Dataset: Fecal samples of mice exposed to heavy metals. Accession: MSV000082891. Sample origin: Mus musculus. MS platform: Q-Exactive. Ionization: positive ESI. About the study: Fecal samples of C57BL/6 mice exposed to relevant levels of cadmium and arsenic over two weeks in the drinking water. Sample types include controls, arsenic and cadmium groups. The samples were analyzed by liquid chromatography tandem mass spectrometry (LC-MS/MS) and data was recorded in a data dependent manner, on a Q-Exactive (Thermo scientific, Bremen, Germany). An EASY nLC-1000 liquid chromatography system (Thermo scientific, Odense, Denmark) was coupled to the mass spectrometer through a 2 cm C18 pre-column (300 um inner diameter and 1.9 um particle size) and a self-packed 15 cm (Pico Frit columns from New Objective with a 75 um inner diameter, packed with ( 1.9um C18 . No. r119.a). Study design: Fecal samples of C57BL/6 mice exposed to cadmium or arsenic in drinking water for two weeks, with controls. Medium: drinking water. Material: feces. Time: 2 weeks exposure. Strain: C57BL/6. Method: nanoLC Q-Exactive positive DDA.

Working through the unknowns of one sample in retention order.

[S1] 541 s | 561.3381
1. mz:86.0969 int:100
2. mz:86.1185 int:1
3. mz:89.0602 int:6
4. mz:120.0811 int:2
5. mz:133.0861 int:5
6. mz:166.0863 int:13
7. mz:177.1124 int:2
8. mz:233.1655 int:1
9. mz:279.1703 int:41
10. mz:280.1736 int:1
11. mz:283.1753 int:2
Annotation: Fragments with one fitting formula: 89.0602 C4H9O2+, 86.0969 C5H12N+. Formula candidates: C27H49N2O10+ (93% of fragment height). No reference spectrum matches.

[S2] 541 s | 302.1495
1. mz:70.0659 int:15 "C4H8N+"
2. mz:84.0814 int:10 "C5H10N+"
3. mz:86.0971 int:37 "C5H12N+"
4. mz:89.0603 int:100
5. mz:90.0636 int:38
6. mz:91.0643 int:12
7. mz:114.0554 int:13 "C5H8NO2+"
8. mz:116.0710 int:16 "C5H10NO2+"
9. mz:130.0656 int:8 "C9H8N+"
10. mz:132.0811 int:10 "C9H10N+"
11. mz:132.1021 int:7 "C6H14NO2+"
12. mz:133.0862 int:49
13. mz:134.0895 int:35
14. mz:135.0906 int:13
15. mz:143.1181 int:39 "C7H15N2O+"
16. mz:144.0810 int:11 "C10H10N+"
17. mz:159.0919 int:58 "C10H11N2+"
18. mz:161.0649 int:21
19. mz:170.0603 int:17 "C11H8NO+"
20. mz:171.0766 int:5 "C7H11N2O3+"
21. mz:171.1130 int:7 "C8H15N2O2+"
22. mz:177.1125 int:8
23. mz:178.1158 int:10
24. mz:179.1174 int:6
25. mz:196.1700 int:5
26. mz:284.1811 int:12
27. mz:285.1241 int:31 "C16H17N2O3+"
28. mz:285.1798 int:12
Annotation: [M+H]+ of C16H19N3O3; a weak lead is trp-pro, NC(Cc1c[nH]c2ccccc12)C(=O)N1CCCC1C(=O)O or something close to it. This scan alone may not settle the call. (p = 0.68).
Ranked candidates for C16H19N3O3 [M+H]+: trp-pro, NC(Cc1c[nH]c2ccccc12)C(=O)N1CCCC1C(=O)O: 0.68 | none of these: 0.32

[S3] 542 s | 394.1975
1. mz:55.0552 int:3
2. mz:70.0660 int:19 "C4H8N+"
3. mz:72.0816 int:88 "C4H10N+"
4. mz:84.0451 int:8 "C4H6NO+"
5. mz:84.0815 int:23 "C5H10N+"
6. mz:86.0971 int:87 "C5H12N+"
7. mz:89.0604 int:11 "C4H9O2+"
8. mz:102.0555 int:16 "C4H8NO2+"
9. mz:110.0718 int:11 "C5H8N3+"
10. mz:114.0668 int:4 "C4H8N3O+"
11. mz:116.0710 int:10 "C5H10NO2+"
12. mz:120.0811 int:100 "C8H10N+"
13. mz:129.1027 int:12 "C6H13N2O+"
14. mz:130.0866 int:7 "C6H12NO2+"
15. mz:133.0863 int:4 "C6H13O3+"
16. mz:136.0760 int:23 "C8H10NO+"
17. mz:143.1181 int:3
18. mz:156.0771 int:11 "C6H10N3O2+"
19. mz:166.0865 int:20 "C9H12NO2+"
20. mz:177.0549 int:4 "C10H9O3+"
21. mz:183.1133 int:7 "C9H15N2O2+"
22. mz:201.1239 int:54 "C9H17N2O3+"
23. mz:229.1187 int:10 "C10H17N2O4+"
24. mz:231.1134 int:11 "C13H15N2O2+"
25. mz:233.1652 int:22 "C14H21N2O+"
26. mz:249.1602 int:10 "C14H21N2O2+"
27. mz:277.1189 int:16 "C14H17N2O4+"
28. mz:281.1139 int:7 "C13H17N2O5+"
Annotation: [M+H]+ of C19H27N3O6; a weak lead is Val-Glu-Phe, CC(C)C(N)C(=O)NC(CCC(=O)O)C(=O)NC(Cc1ccccc1)C(=O)O or something close to it. Likely class: Carboxylic acids and derivatives. (p = 0.68).
Ranked candidates for C19H27N3O6 [M+H]+: Val-Glu-Phe, CC(C)C(N)C(=O)NC(CCC(=O)O)C(=O)NC(Cc1ccccc1)C(=O)O: 0.68 | none of these: 0.32

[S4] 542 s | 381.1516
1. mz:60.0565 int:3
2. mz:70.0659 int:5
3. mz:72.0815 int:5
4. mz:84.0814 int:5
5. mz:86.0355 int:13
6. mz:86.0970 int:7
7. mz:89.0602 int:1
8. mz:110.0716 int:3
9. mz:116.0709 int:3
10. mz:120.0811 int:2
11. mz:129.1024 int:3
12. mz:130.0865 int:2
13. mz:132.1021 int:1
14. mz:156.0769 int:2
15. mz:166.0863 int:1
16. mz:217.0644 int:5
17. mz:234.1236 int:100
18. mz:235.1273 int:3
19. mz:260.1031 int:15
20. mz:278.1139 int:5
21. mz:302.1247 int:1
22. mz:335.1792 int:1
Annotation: Fragments with one fitting formula: 86.0970 C5H12N+, 72.0815 C4H10N+, 70.0659 C4H8N+. No formula scored well. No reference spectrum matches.

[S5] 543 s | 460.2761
1. mz:70.0660 int:31 "C4H8N+"
2. mz:72.0816 int:35 "C4H10N+"
3. mz:74.0608 int:9 "C3H8NO+"
4. mz:84.0451 int:6 "C4H6NO+"
5. mz:84.0815 int:16 "C5H10N+"
6. mz:86.0971 int:100 "C5H12N+"
7. mz:87.0559 int:4 "C3H7N2O+"
8. mz:87.1004 int:5
9. mz:89.0604 int:20 "C4H9O2+"
10. mz:110.0718 int:8 "C5H8N3+"
11. mz:116.0711 int:16 "C5H10NO2+"
12. mz:120.0812 int:7 "C8H10N+"
13. mz:129.1027 int:10 "C6H13N2O+"
14. mz:130.0866 int:5 "C6H12NO2+"
15. mz:132.1022 int:6 "C6H14NO2+"
16. mz:133.0863 int:9 "C6H13O3+"
17. mz:143.1182 int:15 "C7H15N2O+"
18. mz:169.1339 int:7 "C9H17N2O+"
19. mz:170.0929 int:5 "C7H12N3O2+"
20. mz:171.1132 int:5 "C8H15N2O2+"
21. mz:173.1289 int:7 "C8H17N2O2+"
22. mz:187.1445 int:9 "C9H19N2O2+"
23. mz:198.0883 int:14 "C8H12N3O3+"
24. mz:201.1239 int:15 "C9H17N2O3+"
25. mz:215.1394 int:5 "C10H19N2O3+"
26. mz:216.0983 int:11 "C8H14N3O4+"
27. mz:229.1184 int:11 "C10H17N2O4+"
28. mz:283.1770 int:17
Annotation: Likely formula C20H37N5O7 ([M+H]+, ion C20H38N5O7+). This scan alone may not settle the call. (p = 0.83)

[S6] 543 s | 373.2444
1. mz:70.0659 int:34 "C4H8N+"
2. mz:83.0610 int:8 "C4H7N2+"
3. mz:84.0450 int:15 "C4H6NO+"
4. mz:86.0970 int:100 "C5H12N+"
5. mz:87.0558 int:6 "C3H7N2O+"
6. mz:101.0714 int:6 "C4H9N2O+"
7. mz:110.0716 int:53 "C5H8N3+"
8. mz:111.0751 int:9
9. mz:120.0811 int:6 "C8H10N+"
10. mz:129.0661 int:7 "C5H9N2O2+"
11. mz:132.1021 int:54 "C6H14NO2+"
12. mz:139.0504 int:8 "C6H7N2O2+"
13. mz:153.0660 int:21 "C7H9N2O2+"
14. mz:170.0926 int:9 "C7H12N3O2+"
15. mz:181.0611 int:19 "C8H9N2O3+"
16. mz:182.0649 int:6
17. mz:196.1447 int:43 "C10H18N3O+"
18. mz:197.1287 int:44 "C10H17N2O2+"
19. mz:214.1553 int:23 "C10H20N3O2+"
20. mz:215.1394 int:8 "C10H19N2O3+"
21. mz:217.1338 int:22
22. mz:218.1369 int:11
23. mz:224.1395 int:24 "C11H18N3O2+"
24. mz:225.1235 int:6 "C11H17N2O3+"
25. mz:242.1501 int:8 "C11H20N3O3+"
26. mz:245.1287 int:27 "C14H17N2O2+"
27. mz:246.1320 int:15
28. mz:355.2339 int:14 "C17H31N4O4+"
Annotation: Tentative composition C17H33N4O5+. (p = 0.57).
Ranked candidates for C17H32N4O5 [M+H]+: Gln-Ile-Ile, CCC(C)C(NC(=O)C(NC(=O)C(N)CCC(N)=O)C(C)CC)C(=O)O: 0.07 | Leu-Gln-Leu, CC(C)CC(N)C(=O)NC(CCC(N)=O)C(=O)NC(CC(C)C)C(=O)O: 0.05 | Gln-Ile-Leu, CCC(C)C(NC(=O)C(N)CCC(N)=O)C(=O)NC(CC(C)C)C(=O)O: 0.05 | none of these: 0.83

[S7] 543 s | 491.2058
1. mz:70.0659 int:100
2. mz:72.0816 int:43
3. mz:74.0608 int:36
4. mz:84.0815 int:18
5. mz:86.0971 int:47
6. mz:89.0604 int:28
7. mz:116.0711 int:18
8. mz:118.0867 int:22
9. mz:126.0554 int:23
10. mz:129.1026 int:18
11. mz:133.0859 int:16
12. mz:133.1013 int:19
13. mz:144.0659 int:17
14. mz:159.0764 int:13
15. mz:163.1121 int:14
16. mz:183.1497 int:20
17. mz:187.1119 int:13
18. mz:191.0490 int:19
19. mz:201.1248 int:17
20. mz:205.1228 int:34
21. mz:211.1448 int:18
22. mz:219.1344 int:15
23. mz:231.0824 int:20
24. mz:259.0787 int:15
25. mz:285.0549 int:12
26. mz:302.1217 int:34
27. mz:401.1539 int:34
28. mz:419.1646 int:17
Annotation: Fragments with one fitting formula: 159.0764 C6H11N2O3+, 144.0659 C6H10NO3+, 133.1013 C10H13+, 118.0867 C5H12NO2+, 116.0711 C5H10NO2+, 89.0604 C4H9O2+, 86.0971 C5H12N+, 84.0815 C5H10N+, 74.0608 C3H8NO+, 72.0816 C4H10N+, 70.0659 C4H8N+. No formula scored well. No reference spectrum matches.

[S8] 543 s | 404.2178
1. mz:70.0659 int:21 "C4H8N+"
2. mz:72.0816 int:12 "C4H10N+"
3. mz:74.0608 int:7 "C3H8NO+"
4. mz:84.0815 int:16 "C5H10N+"
5. mz:86.0971 int:71 "C5H12N+"
6. mz:87.1004 int:11
7. mz:110.0718 int:25 "C5H8N3+"
8. mz:116.0711 int:15 "C5H10NO2+"
9. mz:120.0812 int:7 "C8H10N+"
10. mz:129.0662 int:9 "C5H9N2O2+"
11. mz:129.1026 int:9 "C6H13N2O+"
12. mz:132.0811 int:5 "C9H10N+"
13. mz:132.1023 int:6 "C6H14NO2+"
14. mz:137.0461 int:9
15. mz:147.1172 int:8 "C11H15+"
16. mz:152.0821 int:13 "C7H10N3O+"
17. mz:156.0771 int:16 "C6H10N3O2+"
18. mz:180.0772 int:12 "C8H10N3O2+"
19. mz:187.0873 int:7 "C11H11N2O+"
20. mz:188.1287 int:8 "C9H18NO3+"
21. mz:192.1023 int:12 "C11H14NO2+"
22. mz:198.0878 int:100 "C8H12N3O3+"
23. mz:222.1128 int:16 "C12H16NO3+"
24. mz:250.1078 int:19 "C13H16NO4+"
25. mz:260.1399 int:10 "C14H18N3O2+"
26. mz:261.1436 int:10
27. mz:316.2022 int:6 "C18H26N3O2+"
28. mz:404.2184 int:32 "C21H30N3O5+ precursor"
Annotation: Tentative composition C21H30N3O5+. This ion alone may not settle the call. (p = 0.62)

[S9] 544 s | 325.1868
1. mz:70.0660 int:28 "C4H8N+"
2. mz:72.0816 int:12 "C4H10N+"
3. mz:84.0451 int:5 "C4H6NO+"
4. mz:84.0815 int:42 "C5H10N+"
5. mz:85.0292 int:5 "C4H5O2+"
6. mz:86.0972 int:23 "C5H12N+"
7. mz:96.0450 int:6 "C5H6NO+"
8. mz:102.0556 int:3
9. mz:110.0718 int:10 "C5H8N3+"
10. mz:114.0667 int:6 "C4H8N3O+"
11. mz:116.0711 int:10 "C5H10NO2+"
12. mz:120.0812 int:11 "C8H10N+"
13. mz:129.1027 int:12 "C6H13N2O+"
14. mz:130.0866 int:8 "C6H12NO2+"
15. mz:149.0712 int:9 "C8H9N2O+"
16. mz:151.0868 int:4 "C8H11N2O+"
17. mz:156.0771 int:4 "C6H10N3O2+"
18. mz:166.0981 int:10 "C8H12N3O+"
19. mz:177.0664 int:70 "C9H9N2O2+"
20. mz:183.1134 int:5 "C9H15N2O2+"
21. mz:194.0932 int:30 "C9H12N3O2+"
22. mz:195.0778 int:9 "C9H11N2O3+"
23. mz:236.0381 int:44
24. mz:262.1556 int:100 "C14H20N3O2+"
25. mz:290.1505 int:12 "C15H20N3O3+"
26. mz:307.1331 int:4
27. mz:308.1612 int:77 "C15H22N3O4+"
28. mz:325.1843 int:8
Annotation: Tentative composition C15H25N4O4+. This scan alone may not settle the call. (p = 0.84)

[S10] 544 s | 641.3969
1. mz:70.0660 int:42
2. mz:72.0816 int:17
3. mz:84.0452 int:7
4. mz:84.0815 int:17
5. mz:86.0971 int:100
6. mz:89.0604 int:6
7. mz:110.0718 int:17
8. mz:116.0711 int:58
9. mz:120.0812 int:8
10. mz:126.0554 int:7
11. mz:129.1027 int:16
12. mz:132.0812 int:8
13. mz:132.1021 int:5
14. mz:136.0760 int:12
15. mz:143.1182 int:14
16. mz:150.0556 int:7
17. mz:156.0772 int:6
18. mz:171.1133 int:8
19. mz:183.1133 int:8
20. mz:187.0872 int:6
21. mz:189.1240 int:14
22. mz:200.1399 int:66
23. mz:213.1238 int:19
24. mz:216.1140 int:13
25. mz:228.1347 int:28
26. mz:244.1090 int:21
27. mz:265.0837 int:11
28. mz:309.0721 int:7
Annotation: Fragments with one fitting formula: 156.0772 C6H10N3O2+, 132.0812 C9H10N+, 126.0554 C6H8NO2+, 120.0812 C8H10N+, 116.0711 C5H10NO2+, 110.0718 C5H8N3+, 89.0604 C4H9O2+, 86.0971 C5H12N+, 84.0815 C5H10N+, 84.0452 C4H6NO+, 72.0816 C4H10N+, 70.0660 C4H8N+. No formula scored well. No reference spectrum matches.

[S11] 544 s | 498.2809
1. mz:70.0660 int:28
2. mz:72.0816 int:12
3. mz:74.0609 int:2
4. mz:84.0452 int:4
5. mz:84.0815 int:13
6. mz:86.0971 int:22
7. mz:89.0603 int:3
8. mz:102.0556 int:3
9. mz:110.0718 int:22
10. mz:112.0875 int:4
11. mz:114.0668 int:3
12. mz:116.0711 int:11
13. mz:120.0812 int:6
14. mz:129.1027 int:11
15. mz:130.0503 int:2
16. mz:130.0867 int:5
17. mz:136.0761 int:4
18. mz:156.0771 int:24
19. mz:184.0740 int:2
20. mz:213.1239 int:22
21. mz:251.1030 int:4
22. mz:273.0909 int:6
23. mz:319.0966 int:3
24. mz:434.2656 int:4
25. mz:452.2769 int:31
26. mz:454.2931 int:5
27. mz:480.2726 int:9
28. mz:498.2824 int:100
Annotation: Precursor loses H2O to 480.2726, CO2 to 454.2931, CH2O2 to 452.2769, CH2O2 + H2O to 434.2656. Formula candidates: C24H40N3O8+ (100% of fragment height). The first would be C24H39N3O8 as [M+H]+. Assuming C24H40N3O8+: fragments: 480.2726 C24H38N3O7+, 454.2931 C23H40N3O6+, 452.2769 C23H38N3O6+, 434.2656 C23H36N3O5+, 251.1030 C12H15N2O4+, 213.1239 C10H17N2O3+, 156.0771 C6H10N3O2+, 136.0761 C8H10NO+, 130.0867 C6H12NO2+, 130.0503 C5H8NO3+, 129.1027 C6H13N2O+, 120.0812 C8H10N+, 116.0711 C5H10NO2+, 114.0668 C4H8N3O+, 112.0875 C5H10N3+, 110.0718 C5H8N3+, 102.0556 C4H8NO2+, 89.0603 C4H9O2+, 86.0971 C5H12N+, 84.0815 C5H10N+, 84.0452 C4H6NO+, 74.0609 C3H8NO+, 72.0816 C4H10N+, 70.0660 C4H8N+. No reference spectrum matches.

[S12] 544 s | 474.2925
1. mz:60.0452 int:8 "C2H6NO+"
2. mz:70.0659 int:14 "C4H8N+"
3. mz:72.0815 int:26 "C4H10N+"
4. mz:84.0815 int:10 "C5H10N+"
5. mz:86.0607 int:11 "C4H8NO+"
6. mz:86.0970 int:100 "C5H12N+"
7. mz:118.0866 int:17 "C5H12NO2+"
8. mz:129.1026 int:9 "C6H13N2O+"
9. mz:139.0868 int:25 "C7H11N2O+"
10. mz:143.1181 int:12 "C7H15N2O+"
11. mz:157.0974 int:92 "C7H13N2O2+"
12. mz:157.1336 int:84 "C8H17N2O+"
13. mz:159.1130 int:18 "C7H15N2O2+"
14. mz:171.1131 int:12 "C8H15N2O2+"
15. mz:173.0561 int:14 "C6H9N2O4+"
16. mz:173.1288 int:9 "C8H17N2O2+"
17. mz:185.1288 int:40 "C9H17N2O2+"
18. mz:187.1081 int:10 "C8H15N2O3+"
19. mz:201.1237 int:39 "C9H17N2O3+"
20. mz:205.1186 int:84 "C8H17N2O4+"
21. mz:225.1600 int:53 "C12H21N2O2+"
22. mz:226.1189 int:9 "C10H16N3O3+"
23. mz:242.1866 int:10 "C12H24N3O2+"
24. mz:244.0931 int:13 "C9H14N3O5+"
25. mz:253.1550 int:19 "C13H21N2O3+"
26. mz:270.1817 int:24 "C13H24N3O3+"
27. mz:272.1610 int:9 "C12H22N3O4+"
28. mz:345.1311 int:23
Annotation: Likely formula C21H39N5O7 ([M+H]+, ion C21H40N5O7+). (p = 0.83)

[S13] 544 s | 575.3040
1. mz:69.0707 int:3
2. mz:70.0659 int:9 "C4H8N+"
3. mz:72.0815 int:13 "C4H10N+"
4. mz:84.0814 int:4 "C5H10N+"
5. mz:86.0970 int:100 "C5H12N+"
6. mz:88.0398 int:3
7. mz:110.0718 int:3
8. mz:116.0710 int:4 "C5H10NO2+"
9. mz:120.0659 int:4
10. mz:129.1026 int:4
11. mz:143.1181 int:46 "C7H15N2O+"
12. mz:159.0767 int:25 "C6H11N2O3+"
13. mz:171.1130 int:67 "C8H15N2O2+"
14. mz:177.0874 int:5 "C6H13N2O4+"
15. mz:183.1133 int:6 "C9H15N2O2+"
16. mz:187.1081 int:5 "C8H15N2O3+"
17. mz:187.1445 int:7 "C9H19N2O2+"
18. mz:201.1237 int:49 "C9H17N2O3+"
19. mz:214.1553 int:7 "C10H20N3O2+"
20. mz:215.1034 int:3
21. mz:215.1392 int:4 "C10H19N2O3+"
22. mz:228.1345 int:5 "C10H18N3O3+"
23. mz:229.1185 int:14 "C10H17N2O4+"
24. mz:272.1608 int:9 "C12H22N3O4+"
25. mz:286.1400 int:70 "C12H20N3O5+"
26. mz:343.1616 int:7
27. mz:355.1617 int:4
28. mz:371.2293 int:3
Annotation: Likely formula C24H42N6O10 ([M+H]+, ion C24H43N6O10+). (p = 0.75)

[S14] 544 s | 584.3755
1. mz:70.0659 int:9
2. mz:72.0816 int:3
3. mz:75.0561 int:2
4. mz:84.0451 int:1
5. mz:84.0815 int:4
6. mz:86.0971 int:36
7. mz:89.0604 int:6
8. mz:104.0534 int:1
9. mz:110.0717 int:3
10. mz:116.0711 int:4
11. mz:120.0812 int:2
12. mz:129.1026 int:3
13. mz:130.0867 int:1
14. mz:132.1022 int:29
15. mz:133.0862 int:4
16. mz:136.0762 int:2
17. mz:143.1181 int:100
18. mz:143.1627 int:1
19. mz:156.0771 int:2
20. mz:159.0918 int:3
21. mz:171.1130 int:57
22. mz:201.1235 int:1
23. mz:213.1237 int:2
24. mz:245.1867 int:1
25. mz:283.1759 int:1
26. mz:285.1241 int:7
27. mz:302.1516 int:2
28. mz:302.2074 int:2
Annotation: Fragments with one fitting formula: 89.0604 C4H9O2+, 86.0971 C5H12N+, 70.0659 C4H8N+. No formula scored well. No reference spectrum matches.

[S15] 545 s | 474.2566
1. mz:70.0659 int:12 "C4H8N+"
2. mz:72.0815 int:19 "C4H10N+"
3. mz:84.0814 int:8 "C5H10N+"
4. mz:86.0607 int:8 "C4H8NO+"
5. mz:86.0970 int:76 "C5H12N+"
6. mz:118.0866 int:13 "C5H12NO2+"
7. mz:129.1025 int:8 "C6H13N2O+"
8. mz:139.0867 int:20 "C7H11N2O+"
9. mz:143.1181 int:9 "C7H15N2O+"
10. mz:157.0973 int:79 "C7H13N2O2+"
11. mz:157.1335 int:70 "C8H17N2O+"
12. mz:159.1129 int:12 "C7H15N2O2+"
13. mz:171.1130 int:9 "C8H15N2O2+"
14. mz:173.0560 int:9 "C6H9N2O4+"
15. mz:185.1287 int:46 "C9H17N2O2+"
16. mz:187.1080 int:9 "C8H15N2O3+"
17. mz:201.1237 int:42 "C9H17N2O3+"
18. mz:205.1184 int:100 "C8H17N2O4+"
19. mz:225.1599 int:40 "C12H21N2O2+"
20. mz:226.1188 int:12 "C10H16N3O3+"
21. mz:229.1185 int:9 "C10H17N2O4+"
22. mz:242.1864 int:12 "C12H24N3O2+"
23. mz:244.0930 int:16 "C9H14N3O5+"
24. mz:253.1549 int:22 "C13H21N2O3+"
25. mz:254.1501 int:8 "C12H20N3O3+"
26. mz:270.1815 int:37 "C13H24N3O3+"
27. mz:272.1608 int:16 "C12H22N3O4+"
28. mz:345.1310 int:28 "C14H21N2O8+"
Annotation: Likely formula C20H35N5O8 ([M+H]+, ion C20H36N5O8+). (p = 0.77)
